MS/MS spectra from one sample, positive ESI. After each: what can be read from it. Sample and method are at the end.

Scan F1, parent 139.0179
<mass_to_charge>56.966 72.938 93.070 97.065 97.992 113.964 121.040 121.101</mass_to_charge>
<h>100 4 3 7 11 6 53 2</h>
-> Likely calcium adduct ion: CaC4H7N2O+. Confidence 0.92. Retention time: 682 s.

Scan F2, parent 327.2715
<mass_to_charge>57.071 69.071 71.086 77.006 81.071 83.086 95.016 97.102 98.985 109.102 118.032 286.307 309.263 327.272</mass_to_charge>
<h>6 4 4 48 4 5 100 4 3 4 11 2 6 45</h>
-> By mass alone: 83.086 C6H11+, 57.071 C4H9+. Retention time: 689 s.

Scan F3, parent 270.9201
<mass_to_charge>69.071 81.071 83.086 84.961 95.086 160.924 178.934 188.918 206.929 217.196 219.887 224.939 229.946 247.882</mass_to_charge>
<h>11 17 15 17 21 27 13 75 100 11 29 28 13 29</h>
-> By mass alone: 69.071 C5H9+. Retention time: 842 s.

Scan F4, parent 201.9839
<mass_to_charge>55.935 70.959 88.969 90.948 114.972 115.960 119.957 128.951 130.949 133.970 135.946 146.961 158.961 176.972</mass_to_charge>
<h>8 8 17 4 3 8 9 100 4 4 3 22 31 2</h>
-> Reads as inorganic or metal-containing ion. Confidence 0.80. Retention time: 872 s.

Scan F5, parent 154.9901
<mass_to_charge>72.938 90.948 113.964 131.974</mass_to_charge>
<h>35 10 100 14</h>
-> Reads as inorganic or metal-containing ion. Confidence 0.80. Retention time: 903 s.

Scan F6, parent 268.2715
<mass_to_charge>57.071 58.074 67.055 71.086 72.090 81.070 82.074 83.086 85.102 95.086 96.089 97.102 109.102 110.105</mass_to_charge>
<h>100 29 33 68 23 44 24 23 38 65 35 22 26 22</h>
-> Tentative composition C18H35O+. What was isolated is the M+1 isotope of that ion. Confidence 0.78. Retention time: 960 s.

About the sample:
MS platform: Q Exactive
Run type: blank
Method: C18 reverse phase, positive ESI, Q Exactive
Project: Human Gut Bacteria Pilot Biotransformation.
